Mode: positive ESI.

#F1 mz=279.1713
strong (>30%): 120.081 [C8H10N+ loss of C7H13NO3]
medium (5-30%): 70.066 [C4H8N+] 72.081 [C4H10N+] 86.097 [C5H12N+ loss of C10H11NO3] 103.054 [C8H7+ loss of C7H16N2O3] 121.084 143.119 [C7H15N2O+ loss of C8H8O2] 149.024 [C8H5O3+ loss of C7H18N2] 279.172 [precursor]
weak (<5%): 112.087
Which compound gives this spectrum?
Tentatively H-Leu-Phe-OH, CC(C)CC(N)C(=O)NC(Cc1ccccc1)C(=O)O or a related isomer (C15H22N2O3, [M+H]+). Likely class: Carboxylic acids and derivatives. Elutes at 3.7 min.
Possible structures for C15H22N2O3 [M+H]+ (probability): 0.30 H-Leu-Phe-OH, CC(C)CC(N)C(=O)NC(Cc1ccccc1)C(=O)O | 0.11 Phenylalanylisoleucine, CCC(C)C(NC(=O)C(N)Cc1ccccc1)C(=O)O | 0.08 H-Ile-Phe, CCC(C)C(N)C(=O)NC(Cc1ccccc1)C(=O)O | 0.03 H-Phe-Leu-OH, CC(C)CC(NC(=O)C(N)Cc1ccccc1)C(=O)O | 0.48 none of these

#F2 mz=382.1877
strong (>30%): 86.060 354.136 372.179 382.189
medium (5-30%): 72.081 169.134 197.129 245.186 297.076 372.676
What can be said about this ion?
Small ions: 169.134 C9H17N2O+, 86.060 C4H8NO+, 72.081 C4H10N+. Formula: undetermined. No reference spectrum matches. Elutes at 4.1 min.

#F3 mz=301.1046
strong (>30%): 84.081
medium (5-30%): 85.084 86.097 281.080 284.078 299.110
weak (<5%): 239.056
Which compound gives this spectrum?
Precursor loses NH3 to 284.078. Tentative formulas, best first: C12H17N2O7+ (65% of fragment height); C13H21N2O2S2+ (65% of fragment height). Assuming C12H17N2O7+: main product ions: 284.078 C12H14NO7+, 239.056 C11H11O6+, 86.097 C5H12N+, 84.081 C5H10N+. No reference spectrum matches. Elutes at 5.0 min.

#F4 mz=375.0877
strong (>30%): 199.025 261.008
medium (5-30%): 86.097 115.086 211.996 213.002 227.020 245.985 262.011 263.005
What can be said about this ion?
Small ions: 115.086 C5H11N2O+, 86.097 C5H12N+. Formula: undetermined. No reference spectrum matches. Elutes at 5.3 min.

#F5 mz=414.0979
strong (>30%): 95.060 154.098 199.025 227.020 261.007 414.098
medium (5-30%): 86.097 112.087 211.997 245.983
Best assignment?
Tentative formulas, best first: C16H20N3O8S+ (96% of fragment height). The first would be C16H19N3O8S as [M+H]+. Assuming C16H20N3O8S+: fragments: 261.007 C9H9O7S+, 227.020 C9H7O7+, 199.025 C8H7O6+, 154.098 C7H12N3O+, 112.087 C5H10N3+, 95.060 C5H7N2+, 86.097 C5H12N+. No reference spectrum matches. Elutes at 5.6 min.

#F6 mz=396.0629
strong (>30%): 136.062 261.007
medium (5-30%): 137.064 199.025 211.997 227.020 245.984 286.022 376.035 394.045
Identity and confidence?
Formula: undetermined. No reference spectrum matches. Elutes at 6.0 min.

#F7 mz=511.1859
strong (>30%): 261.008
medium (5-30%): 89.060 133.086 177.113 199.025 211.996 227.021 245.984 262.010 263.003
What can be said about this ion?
Small ions: 89.060 C4H9O2+. Tentative formulas, best first: C21H35O12S+ (95% of fragment height). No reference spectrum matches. Elutes at 6.6 min.

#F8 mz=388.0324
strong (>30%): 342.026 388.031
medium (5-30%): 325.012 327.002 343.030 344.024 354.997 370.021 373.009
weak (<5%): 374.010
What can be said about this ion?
Likely metal adduct ion. Elutes at 7.1 min.

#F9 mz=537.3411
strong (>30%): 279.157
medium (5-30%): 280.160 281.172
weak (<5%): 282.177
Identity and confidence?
Formula: undetermined. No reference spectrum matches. Elutes at 7.4 min.

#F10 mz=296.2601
strong (>30%): 81.070 [C6H9+] 93.070 [C7H9+] 95.086 [C7H11+] 107.086 [C8H11+ loss of C10H23NO2] 109.102 [C8H13+ loss of C10H21NO2] 135.118 [C10H15+ loss of C8H19NO2] 209.079 261.221 [C18H29O+ loss of H2O + NH3] 279.233 [C18H31O2+ loss of NH3]
medium (5-30%): 121.101 [C9H13+ loss of C9H21NO2]
Annotation?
C18H34NO2+; most likely C18H30O2 as [M+NH4]+. No structure assigned. Likely class: Fatty Acyls. Elutes at 7.7 min.

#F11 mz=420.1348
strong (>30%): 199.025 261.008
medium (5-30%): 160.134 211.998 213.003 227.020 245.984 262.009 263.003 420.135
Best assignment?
Small ions: 160.134 C8H18NO2+. Formula: undetermined. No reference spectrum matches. Elutes at 8.0 min.

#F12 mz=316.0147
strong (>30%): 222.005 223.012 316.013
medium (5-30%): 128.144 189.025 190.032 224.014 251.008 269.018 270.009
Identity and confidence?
Tentative formulas, best first: C8H11FNO9S+ (83% of fragment height); C11H10NO8S+ (89% of fragment height). The first would be C8H10FNO9S as [M+H]+. Assuming C8H11FNO9S+: fragment formulas: 270.009 C7H9FNO7S+, 222.005 C6H5FNO7+, 189.025 C3H9O9+. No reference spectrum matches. Elutes at 8.3 min.

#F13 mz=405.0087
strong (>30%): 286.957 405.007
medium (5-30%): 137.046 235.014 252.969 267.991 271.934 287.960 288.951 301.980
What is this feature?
Likely inorganic or metal-containing ion. Elutes at 8.3 min.

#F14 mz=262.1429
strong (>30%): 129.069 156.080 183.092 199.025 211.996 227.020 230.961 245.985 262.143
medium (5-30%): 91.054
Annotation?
Best ion formula, uncertain: C18H17N2+. What was isolated is the M+1 isotope of that ion. Elutes at 10.5 min.

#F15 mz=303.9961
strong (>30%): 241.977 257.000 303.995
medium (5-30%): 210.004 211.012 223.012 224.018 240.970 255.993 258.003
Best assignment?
Precursor loses CH4S to 255.993. Tentative formulas, best first: C10H10NO6S2+ (94% of fragment height). The first would be C10H9NO6S2 as [M+H]+. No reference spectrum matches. Elutes at 10.8 min.

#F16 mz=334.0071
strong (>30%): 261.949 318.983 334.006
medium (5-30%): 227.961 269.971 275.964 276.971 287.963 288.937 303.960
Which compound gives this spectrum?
Likely inorganic or metal-containing ion. Elutes at 11.1 min.

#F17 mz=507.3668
strong (>30%): 265.177 [C14H26NaO3+]
medium (5-30%): 145.133 266.180
weak (<5%): 128.107 214.156 505.696
Which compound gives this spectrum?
Best ion formula, uncertain: C28H52NaO6+. This ion alone may not settle the call. Elutes at 11.5 min.

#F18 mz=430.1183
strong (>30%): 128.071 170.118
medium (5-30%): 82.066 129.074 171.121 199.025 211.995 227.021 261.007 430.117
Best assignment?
Tentative formulas, best first: C18H24NO9S+ (100% of fragment height). Assuming C18H24NO9S+: main product ions: 261.007 C9H9O7S+, 227.021 C6H11O7S+, 199.025 C8H7O6+, 170.118 C9H16NO2+. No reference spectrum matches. Elutes at 11.8 min.

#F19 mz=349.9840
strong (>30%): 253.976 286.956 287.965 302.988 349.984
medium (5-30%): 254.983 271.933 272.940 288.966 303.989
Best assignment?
Likely inorganic or metal-containing ion. Elutes at 11.9 min.

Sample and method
Organism: Burkholderia cenocepacia
Acquired on: impact II
Preparation in this study: Cultures extracted with ethyl acetate or C18 SPE; extracts analysed by UPLC-HRMS/MS on a Bruker impact II in positive mode.
This injection: strain: J2315; medium: synthetic CF sputum medium (SCFM2); genotype: wild type; method: positive mode, impact II
Project: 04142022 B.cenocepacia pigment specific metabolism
Tags: Burkholderia cenocepacia, pyomelanin, biotransformation, methylthiolation, SCFM2
